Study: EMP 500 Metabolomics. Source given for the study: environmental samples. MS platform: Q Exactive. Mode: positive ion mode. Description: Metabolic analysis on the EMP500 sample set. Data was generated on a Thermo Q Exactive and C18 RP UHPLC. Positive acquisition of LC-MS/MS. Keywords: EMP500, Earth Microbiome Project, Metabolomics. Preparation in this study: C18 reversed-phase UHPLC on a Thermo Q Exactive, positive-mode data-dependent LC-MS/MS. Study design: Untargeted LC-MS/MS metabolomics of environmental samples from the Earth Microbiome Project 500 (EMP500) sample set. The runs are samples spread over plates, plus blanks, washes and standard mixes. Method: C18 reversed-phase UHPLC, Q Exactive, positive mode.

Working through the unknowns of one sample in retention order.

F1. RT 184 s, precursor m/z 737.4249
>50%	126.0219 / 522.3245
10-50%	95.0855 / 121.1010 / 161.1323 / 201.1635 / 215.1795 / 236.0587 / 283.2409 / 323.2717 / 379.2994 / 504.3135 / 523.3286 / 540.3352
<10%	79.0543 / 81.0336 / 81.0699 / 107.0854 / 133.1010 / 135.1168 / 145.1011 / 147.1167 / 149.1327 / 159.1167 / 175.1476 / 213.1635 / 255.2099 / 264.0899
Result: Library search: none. Formula: undetermined. Small ions: 161.1323 C12H17+, 159.1167 C12H15+, 149.1327 C11H17+, 147.1167 C11H15+, 145.1011 C11H13+, 135.1168 C10H15+, 133.1010 C10H13+, 121.1010 C9H13+, 107.0854 C8H11+, 95.0855 C7H11+, 81.0699 C6H9+, 81.0336 C5H5O+, 79.0543 C6H7+.

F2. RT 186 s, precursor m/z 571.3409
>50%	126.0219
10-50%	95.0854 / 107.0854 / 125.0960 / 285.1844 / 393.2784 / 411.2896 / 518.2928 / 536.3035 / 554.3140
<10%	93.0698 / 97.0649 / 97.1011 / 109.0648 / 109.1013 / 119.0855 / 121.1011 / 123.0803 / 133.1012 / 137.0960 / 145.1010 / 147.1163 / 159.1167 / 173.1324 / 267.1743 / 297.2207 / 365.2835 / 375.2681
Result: Best ion formula, uncertain: C29H51N2O7S+. Confidence 0.83.
Assigned peaks: 93.0698: C7H9+; 95.0854: C7H11+; 97.0649: C6H9O+; 97.1011: C7H13+; 107.0854: C8H11+; 109.0648: C7H9O+; 109.1013: C8H13+; 119.0855: C9H11+; 121.1011: C9H13+; 123.0803: C8H11O+; 125.0960: C8H13O+; 126.0219: C2H8NO3S+; 133.1012: C10H13+; 137.0960: C9H13O+; 145.1010: C11H13+; 147.1163: C11H15+; 159.1167: C12H15+; 173.1324: C13H17+; 285.1844: C19H25O2+; 297.2207: C21H29O+; 518.2928: C29H44NO5S+ loss of 2 H2O + NH3; 536.3035: C29H46NO6S+ loss of H2O + NH3; 554.3140: C29H48NO7S+ loss of NH3

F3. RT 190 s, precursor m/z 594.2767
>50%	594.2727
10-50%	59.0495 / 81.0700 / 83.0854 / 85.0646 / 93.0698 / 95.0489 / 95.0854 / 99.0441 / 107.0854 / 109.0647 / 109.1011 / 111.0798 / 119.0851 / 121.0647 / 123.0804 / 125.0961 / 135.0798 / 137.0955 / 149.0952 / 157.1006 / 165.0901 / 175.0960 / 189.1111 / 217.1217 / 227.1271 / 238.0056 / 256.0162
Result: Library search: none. Formula: undetermined. Small ions: 157.1006 C12H13+, 125.0961 C8H13O+, 123.0804 C8H11O+, 121.0647 C8H9O+, 119.0851 C9H11+, 109.1011 C8H13+, 109.0647 C7H9O+, 107.0854 C8H11+, 99.0441 C5H7O2+, 95.0854 C7H11+, 93.0698 C7H9+, 83.0854 C6H11+, 81.0700 C6H9+, 59.0495 C3H7O+.

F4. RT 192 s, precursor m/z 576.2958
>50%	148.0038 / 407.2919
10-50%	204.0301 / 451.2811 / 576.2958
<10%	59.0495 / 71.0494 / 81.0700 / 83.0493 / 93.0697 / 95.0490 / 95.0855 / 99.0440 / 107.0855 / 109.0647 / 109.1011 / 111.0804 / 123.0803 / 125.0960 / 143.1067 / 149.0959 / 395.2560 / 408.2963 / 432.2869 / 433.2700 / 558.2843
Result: Best ion formula, uncertain: C29H47NNaO7S+. Confidence 0.80.
Assigned peaks: 59.0495: C3H7O+; 81.0700: C6H9+; 83.0493: C5H7O+; 93.0697: C7H9+; 95.0855: C7H11+; 99.0440: C5H7O2+; 107.0855: C8H11+; 111.0804: C7H11O+; 123.0803: C8H11O+; 125.0960: C8H13O+; 143.1067: C8H15O2+; 407.2919: C26H40NaO2+ loss of C3H7NO5S; 451.2811: C27H40NaO4+ loss of C2H7NO3S; 558.2843: C29H45NNaO6S+ loss of H2O; 576.2958: C29H47NNaO7S+ precursor

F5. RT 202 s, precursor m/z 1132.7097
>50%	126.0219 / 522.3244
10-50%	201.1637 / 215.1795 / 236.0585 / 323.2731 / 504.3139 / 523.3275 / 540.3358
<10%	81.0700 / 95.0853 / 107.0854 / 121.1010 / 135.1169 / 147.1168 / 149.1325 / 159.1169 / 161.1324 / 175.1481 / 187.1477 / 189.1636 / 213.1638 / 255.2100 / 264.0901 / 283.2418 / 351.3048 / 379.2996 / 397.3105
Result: C58H106N3O14S2+; most likely C29H51NO7S as [2M+NH4]+. No structure assigned. Likely class: Steroids and steroid derivatives. This ion alone may not settle the call. Confidence 0.92.
Assigned peaks: 81.0700: C6H9+; 95.0853: C7H11+; 107.0854: C8H11+; 121.1010: C9H13+; 126.0219: C2H8NO3S+; 135.1169: C10H15+; 147.1168: C11H15+; 149.1325: C11H17+; 159.1169: C12H15+; 161.1324: C12H17+; 175.1481: C13H19+; 187.1477: C14H19+; 189.1636: C14H21+; 201.1637: C15H21+; 213.1638: C16H21+; 215.1795: C16H23+; 236.0585: C8H14NO5S+; 255.2100: C19H27+; 264.0901: C10H18NO5S+; 283.2418: C21H31+; 323.2731: C24H35+; 351.3048: C26H39+; 397.3105: C27H41O2+

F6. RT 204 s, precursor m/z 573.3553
>50%	126.0219 / 520.3088
10-50%	59.0495 / 71.0493 / 81.0700 / 85.0647 / 93.0698 / 95.0854 / 97.1011 / 107.0854 / 109.1011 / 111.0804 / 121.1010 / 123.0804 / 125.0960 / 127.1117 / 133.1009 / 143.1066 / 145.1009 / 201.1638 / 236.0585 / 253.1947 / 264.0893 / 281.2253 / 321.2574 / 377.2833 / 502.2978 / 538.3203
Result: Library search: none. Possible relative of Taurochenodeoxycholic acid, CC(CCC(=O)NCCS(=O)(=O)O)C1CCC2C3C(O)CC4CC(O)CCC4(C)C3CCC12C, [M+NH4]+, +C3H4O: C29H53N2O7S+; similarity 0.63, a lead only. Formula: undetermined. Mass differences fit H2O + NH3 to 538.3203. Small ions: 145.1009 C11H13+, 143.1066 C8H15O2+, 133.1009 C10H13+, 127.1117 C8H15O+, 125.0960 C8H13O+, 123.0804 C8H11O+, 121.1010 C9H13+, 111.0804 C7H11O+, 109.1011 C8H13+, 107.0854 C8H11+, 97.1011 C7H13+, 95.0854 C7H11+, 93.0698 C7H9+, 85.0647 C5H9O+, 81.0700 C6H9+, 71.0493 C4H7O+, 59.0495 C3H7O+.

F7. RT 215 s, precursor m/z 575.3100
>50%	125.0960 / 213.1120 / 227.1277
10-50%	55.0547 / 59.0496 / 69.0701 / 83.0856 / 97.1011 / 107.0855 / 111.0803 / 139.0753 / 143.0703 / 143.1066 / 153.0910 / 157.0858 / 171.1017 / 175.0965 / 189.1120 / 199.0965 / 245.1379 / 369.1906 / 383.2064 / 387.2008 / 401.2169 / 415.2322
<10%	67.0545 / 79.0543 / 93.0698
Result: Best ion formula, uncertain: C30H49NaO7P+. This ion alone may not settle the call. Confidence 0.76.
Assigned peaks: 55.0547: C4H7+; 59.0496: C3H7O+; 67.0545: C5H7+; 69.0701: C5H9+; 79.0543: C6H7+; 83.0856: C6H11+; 93.0698: C7H9+; 97.1011: C7H13+; 107.0855: C8H11+; 111.0803: C7H11O+; 125.0960: C8H13O+; 139.0753: C8H11O2+; 143.0703: C7H11O3+; 143.1066: C8H15O2+; 153.0910: C9H13O2+; 157.0858: C8H13O3+; 171.1017: C9H15O3+; 175.0965: C8H15O4+; 189.1120: C9H17O4+; 199.0965: C10H15O4+; 213.1120: C11H17O4+; 227.1277: C12H19O4+

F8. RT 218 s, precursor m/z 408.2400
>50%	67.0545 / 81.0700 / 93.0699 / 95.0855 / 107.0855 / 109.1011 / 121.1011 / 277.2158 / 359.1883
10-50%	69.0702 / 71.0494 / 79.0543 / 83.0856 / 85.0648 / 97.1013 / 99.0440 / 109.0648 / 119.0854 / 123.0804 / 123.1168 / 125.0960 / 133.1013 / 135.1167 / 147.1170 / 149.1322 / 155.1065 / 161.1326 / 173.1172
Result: C19H38NO6S+; most likely C19H34O6S as [M+NH4]+. No structure assigned. Confidence 0.77.
Assigned peaks: 67.0545: C5H7+; 69.0702: C5H9+; 71.0494: C4H7O+; 79.0543: C6H7+; 81.0700: C6H9+; 83.0856: C6H11+; 85.0648: C5H9O+; 93.0699: C7H9+; 95.0855: C7H11+; 97.1013: C7H13+; 99.0440: C5H7O2+; 107.0855: C8H11+; 109.0648: C7H9O+; 109.1011: C8H13+; 119.0854: C9H11+; 121.1011: C9H13+; 123.0804: C8H11O+; 123.1168: C9H15+; 125.0960: C8H13O+; 133.1013: C10H13+; 135.1167: C10H15+; 147.1170: C11H15+; 149.1322: C11H17+; 155.1065: C9H15O2+; 161.1326: C12H17+; 173.1172: C9H17O3+; 277.2158: C18H29O2+ loss of CH9NO4S; 359.1883: C18H31O5S+ loss of CH7NO

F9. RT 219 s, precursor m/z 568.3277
>50%	126.0219 / 140.0375
10-50%	55.0546 / 81.0700 / 85.0648 / 93.0699 / 95.0855 / 97.1012 / 99.0441 / 107.0855 / 108.0113 / 109.1011 / 119.0854 / 121.1011 / 123.0803 / 125.0961 / 133.1013 / 145.1010 / 159.1168 / 163.1115 / 173.1319 / 209.1332 / 267.1747 / 285.1844 / 299.1994 / 550.3191 / 568.3314
<10%	365.2861
Result: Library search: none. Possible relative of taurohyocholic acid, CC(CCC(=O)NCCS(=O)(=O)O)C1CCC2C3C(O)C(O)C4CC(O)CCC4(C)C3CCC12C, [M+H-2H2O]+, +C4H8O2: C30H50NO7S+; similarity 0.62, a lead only. Formula candidates: C30H50NO7S+ (100% of fragment height). Mass differences fit H2O to 550.3191. Small ions: 173.1319 C13H17+, 159.1168 C12H15+, 145.1010 C11H13+, 133.1013 C10H13+, 125.0961 C8H13O+, 121.1011 C9H13+, 119.0854 C9H11+, 109.1011 C8H13+, 107.0855 C8H11+, 99.0441 C5H7O2+, 97.1012 C7H13+, 95.0855 C7H11+, 93.0699 C7H9+, 85.0648 C5H9O+, 81.0700 C6H9+, 55.0546 C4H7+.

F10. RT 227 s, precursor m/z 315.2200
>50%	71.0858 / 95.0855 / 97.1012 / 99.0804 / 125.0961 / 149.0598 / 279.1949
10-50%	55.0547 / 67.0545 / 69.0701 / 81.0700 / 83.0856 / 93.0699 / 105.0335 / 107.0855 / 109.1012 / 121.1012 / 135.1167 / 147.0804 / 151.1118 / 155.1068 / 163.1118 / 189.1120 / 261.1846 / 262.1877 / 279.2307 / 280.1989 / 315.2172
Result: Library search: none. Formula: undetermined. Small ions: 151.1118 C10H15O+, 135.1167 C10H15+, 125.0961 C8H13O+, 121.1012 C9H13+, 109.1012 C8H13+, 107.0855 C8H11+, 99.0804 C6H11O+, 97.1012 C7H13+, 95.0855 C7H11+, 93.0699 C7H9+, 83.0856 C6H11+, 81.0700 C6H9+, 71.0858 C5H11+, 69.0701 C5H9+, 67.0545 C5H7+, 55.0547 C4H7+.

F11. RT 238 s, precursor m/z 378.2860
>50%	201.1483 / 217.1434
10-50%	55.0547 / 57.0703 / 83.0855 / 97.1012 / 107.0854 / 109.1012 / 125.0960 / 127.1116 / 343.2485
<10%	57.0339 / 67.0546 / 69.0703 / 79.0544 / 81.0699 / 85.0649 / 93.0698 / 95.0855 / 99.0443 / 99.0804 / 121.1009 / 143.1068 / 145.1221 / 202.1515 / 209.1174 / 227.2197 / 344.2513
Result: Best ion formula, uncertain: C19H40NO6+.
Assigned peaks: 55.0547: C4H7+; 57.0339: C3H5O+; 57.0703: C4H9+; 67.0546: C5H7+; 69.0703: C5H9+; 79.0544: C6H7+; 81.0699: C6H9+; 83.0855: C6H11+; 85.0649: C5H9O+; 93.0698: C7H9+; 95.0855: C7H11+; 97.1012: C7H13+; 99.0443: C5H7O2+; 99.0804: C6H11O+; 107.0854: C8H11+; 109.1012: C8H13+; 121.1009: C9H13+; 125.0960: C8H13O+; 127.1116: C8H15O+; 143.1068: C8H15O2+; 145.1221: C8H17O2+; 201.1483: C11H21O3+ loss of C8H19NO3; 217.1434: C11H21O4+ loss of C8H19NO2; 343.2485: C19H35O5+ loss of H2O + NH3

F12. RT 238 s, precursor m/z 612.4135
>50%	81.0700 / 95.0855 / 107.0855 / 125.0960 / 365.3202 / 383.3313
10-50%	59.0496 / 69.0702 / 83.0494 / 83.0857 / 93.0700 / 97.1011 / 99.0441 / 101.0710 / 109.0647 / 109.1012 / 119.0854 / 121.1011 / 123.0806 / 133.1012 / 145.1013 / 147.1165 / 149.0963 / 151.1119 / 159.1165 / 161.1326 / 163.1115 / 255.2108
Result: Best ion formula, uncertain: C33H58NO9+. Confidence 0.78.
Assigned peaks: 59.0496: C3H7O+; 69.0702: C5H9+; 81.0700: C6H9+; 83.0494: C5H7O+; 83.0857: C6H11+; 93.0700: C7H9+; 95.0855: C7H11+; 97.1011: C7H13+; 99.0441: C5H7O2+; 107.0855: C8H11+; 109.0647: C7H9O+; 109.1012: C8H13+; 119.0854: C9H11+; 121.1011: C9H13+; 123.0806: C8H11O+; 125.0960: C8H13O+; 133.1012: C10H13+; 145.1013: C11H13+; 147.1165: C11H15+; 149.0963: C10H13O+; 151.1119: C10H15O+; 159.1165: C12H15+; 161.1326: C12H17+; 163.1115: C11H15O+; 255.2108: C19H27+; 383.3313: C27H43O+

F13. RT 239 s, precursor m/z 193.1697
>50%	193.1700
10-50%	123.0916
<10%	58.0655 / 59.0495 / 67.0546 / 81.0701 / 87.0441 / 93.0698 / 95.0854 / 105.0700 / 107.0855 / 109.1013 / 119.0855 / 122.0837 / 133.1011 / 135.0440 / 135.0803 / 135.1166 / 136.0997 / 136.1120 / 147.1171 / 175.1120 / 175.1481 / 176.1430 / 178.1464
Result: C12H21N2+; most likely C12H20N2 as [M+H]+. No structure assigned. Confidence 0.72.
Assigned peaks: 58.0655: C3H8N+ loss of C9H13N; 67.0546: C5H7+ loss of C7H14N2; 81.0701: C6H9+ loss of C6H12N2; 93.0698: C7H9+ loss of C5H12N2; 95.0854: C7H11+ loss of C5H10N2; 105.0700: C8H9+ loss of C4H12N2; 107.0855: C8H11+ loss of C4H10N2; 109.1013: C8H13+ loss of C4H8N2; 119.0855: C9H11+ loss of C3H10N2; 122.0837: C7H10N2+•; 123.0916: C7H11N2+ loss of C5H10; 133.1011: C10H13+ loss of C2H8N2; 135.1166: C10H15+ loss of C2H6N2; 136.1120: C9H14N+ loss of C3H7N; 147.1171: C11H15+ loss of CH6N2; 176.1430: C12H18N+ loss of NH3; 178.1464: C11H18N2+•; 193.1700: C12H21N2+ precursor
Ranked candidates for C12H20N2 [M+H]+: 2-methyl-5-pentylbenzene-1,3-diamine, CCCCCc1cc(N)c(C)c(N)c1, p=0.16; not listed, p=0.84

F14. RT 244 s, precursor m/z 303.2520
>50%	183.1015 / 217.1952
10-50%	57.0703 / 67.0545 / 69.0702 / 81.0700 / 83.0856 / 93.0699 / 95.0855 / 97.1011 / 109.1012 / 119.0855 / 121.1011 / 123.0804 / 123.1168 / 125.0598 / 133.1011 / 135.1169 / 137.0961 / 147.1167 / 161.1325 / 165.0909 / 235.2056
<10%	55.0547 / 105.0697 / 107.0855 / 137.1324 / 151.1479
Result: C17H35O4+; most likely C17H34O4 as [M+H]+. No structure assigned. Likely class: Fatty Acyls. Confidence 0.96.
Assigned peaks: 55.0547: C4H7+; 57.0703: C4H9+; 67.0545: C5H7+; 69.0702: C5H9+; 81.0700: C6H9+; 83.0856: C6H11+; 93.0699: C7H9+; 95.0855: C7H11+; 97.1011: C7H13+; 105.0697: C8H9+ loss of C9H26O4; 107.0855: C8H11+ loss of C9H24O4; 109.1012: C8H13+ loss of C9H22O4; 119.0855: C9H11+ loss of C8H24O4; 121.1011: C9H13+ loss of C8H22O4; 123.0804: C8H11O+ loss of C9H24O3; 123.1168: C9H15+ loss of C8H20O4; 125.0598: C7H9O2+ loss of C10H26O2; 133.1011: C10H13+ loss of C7H22O4; 135.1169: C10H15+ loss of C7H20O4; 137.0961: C9H13O+ loss of C8H22O3; 137.1324: C10H17+ loss of C7H18O4; 147.1167: C11H15+ loss of C6H20O4; 151.1479: C11H19+ loss of C6H16O4; 161.1325: C12H17+ loss of C5H18O4; 217.1952: C16H25+ loss of CH10O4; 235.2056: C16H27O+ loss of CH8O3
Ranked candidates for C17H34O4 [M+H]+: methyl 10,16-dihydroxyhexadecanoate, COC(=O)CCCCCCCCC(O)CCCCCCO, p=0.28; methyl 9,16-dihydroxyhexadecanoate, COC(=O)CCCCCCCC(O)CCCCCCCO, p=0.14; methyl 7,16-dihydroxyhexadecanoate, COC(=O)CCCCCC(O)CCCCCCCCCO, p=0.04; methyl 8,16-dihydroxyhexadecanoate, COC(=O)CCCCCCC(O)CCCCCCCCO, p=0.03; not listed, p=0.51

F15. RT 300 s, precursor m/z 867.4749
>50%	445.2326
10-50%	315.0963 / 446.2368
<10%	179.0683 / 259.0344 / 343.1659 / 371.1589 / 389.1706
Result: Best ion formula, uncertain: C40H78NaO14P2+. Confidence 0.73.
Assigned peaks: 179.0683: C8H12NaO3+; 259.0344: C8H13NaO6P+; 315.0963: C12H21NaO6P+

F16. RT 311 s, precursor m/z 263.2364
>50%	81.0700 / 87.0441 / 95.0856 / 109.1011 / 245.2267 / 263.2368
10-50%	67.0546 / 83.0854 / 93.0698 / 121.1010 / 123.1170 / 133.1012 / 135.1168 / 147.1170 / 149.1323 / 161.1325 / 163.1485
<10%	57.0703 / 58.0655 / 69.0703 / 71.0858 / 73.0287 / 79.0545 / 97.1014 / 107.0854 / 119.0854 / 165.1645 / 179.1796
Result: The ion is C18H31O+. Likely class: Fatty Acyls. Confidence 1.00.
Assigned peaks: 57.0703: C4H9+; 67.0546: C5H7+ loss of C13H24O; 69.0703: C5H9+ loss of C13H22O; 71.0858: C5H11+ loss of C13H20O; 79.0545: C6H7+ loss of C12H24O; 81.0700: C6H9+ loss of C12H22O; 83.0854: C6H11+ loss of C12H20O; 93.0698: C7H9+ loss of C11H22O; 95.0856: C7H11+ loss of C11H20O; 97.1014: C7H13+ loss of C11H18O; 107.0854: C8H11+ loss of C10H20O; 109.1011: C8H13+ loss of C10H18O; 119.0854: C9H11+ loss of C9H20O; 121.1010: C9H13+ loss of C9H18O; 123.1170: C9H15+ loss of C9H16O; 133.1012: C10H13+ loss of C8H18O; 135.1168: C10H15+ loss of C8H16O; 147.1170: C11H15+ loss of C7H16O; 149.1323: C11H17+ loss of C7H14O; 161.1325: C12H17+ loss of C6H14O; 163.1485: C12H19+ loss of C6H12O; 165.1645: C12H21+ loss of C6H10O; 179.1796: C13H23+ loss of C5H8O; 245.2267: C18H29+ loss of H2O; 263.2368: C18H31O+ precursor

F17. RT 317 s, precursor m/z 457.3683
>50%	71.0858 / 95.0856 / 275.1629 / 457.3639
10-50%	57.0704 / 69.0701 / 81.0699 / 83.0854 / 85.1014 / 87.0442 / 89.0596 / 93.0701 / 97.1011 / 99.0803 / 107.0856 / 109.1012 / 121.0651 / 121.1015 / 123.1169 / 133.0862 / 133.1014 / 145.1014 / 173.0961 / 191.1062 / 215.1437 / 299.1994 / 317.2116 / 439.3588
Result: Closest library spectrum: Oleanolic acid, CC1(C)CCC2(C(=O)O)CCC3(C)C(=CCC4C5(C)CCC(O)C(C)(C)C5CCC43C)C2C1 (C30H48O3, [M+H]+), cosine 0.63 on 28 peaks; too weak to name it. Formula: undetermined. Mass differences fit H2O to 439.3588. Small ions: 145.1014 C11H13+, 133.1014 C10H13+, 133.0862 C6H13O3+, 123.1169 C9H15+, 121.1015 C9H13+, 121.0651 C8H9O+, 109.1012 C8H13+, 107.0856 C8H11+, 97.1011 C7H13+, 95.0856 C7H11+, 93.0701 C7H9+, 89.0596 C4H9O2+, 87.0442 C4H7O2+, 85.1014 C6H13+, 83.0854 C6H11+, 81.0699 C6H9+, 71.0858 C5H11+, 69.0701 C5H9+, 57.0704 C4H9+. Possible markers: 133.0862 (polyethylene glycol unit), 89.0596 (polyethylene glycol unit).

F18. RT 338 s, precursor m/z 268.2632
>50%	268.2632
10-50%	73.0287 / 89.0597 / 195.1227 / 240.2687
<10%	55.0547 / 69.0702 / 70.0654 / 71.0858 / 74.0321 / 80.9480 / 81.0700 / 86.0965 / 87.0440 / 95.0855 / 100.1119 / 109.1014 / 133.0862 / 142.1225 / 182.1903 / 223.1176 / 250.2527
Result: Best ion formula, uncertain: C17H34NO+.

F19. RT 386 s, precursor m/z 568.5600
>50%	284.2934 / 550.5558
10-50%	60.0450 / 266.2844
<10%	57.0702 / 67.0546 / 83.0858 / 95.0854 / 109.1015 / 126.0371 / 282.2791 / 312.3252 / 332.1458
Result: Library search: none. Formula: undetermined. Small ions: 109.1015 C8H13+, 95.0854 C7H11+, 83.0858 C6H11+, 67.0546 C5H7+, 60.0450 C2H6NO+, 57.0702 C4H9+.

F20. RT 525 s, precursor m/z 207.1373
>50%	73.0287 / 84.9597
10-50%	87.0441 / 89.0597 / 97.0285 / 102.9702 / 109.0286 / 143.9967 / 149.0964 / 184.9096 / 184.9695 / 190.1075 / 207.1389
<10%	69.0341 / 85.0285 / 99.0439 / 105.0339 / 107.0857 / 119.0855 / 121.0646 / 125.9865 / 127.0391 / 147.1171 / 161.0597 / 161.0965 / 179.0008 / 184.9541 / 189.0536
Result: C13H19O2+; most likely C13H18O2 as [M+H]+. No structure assigned.
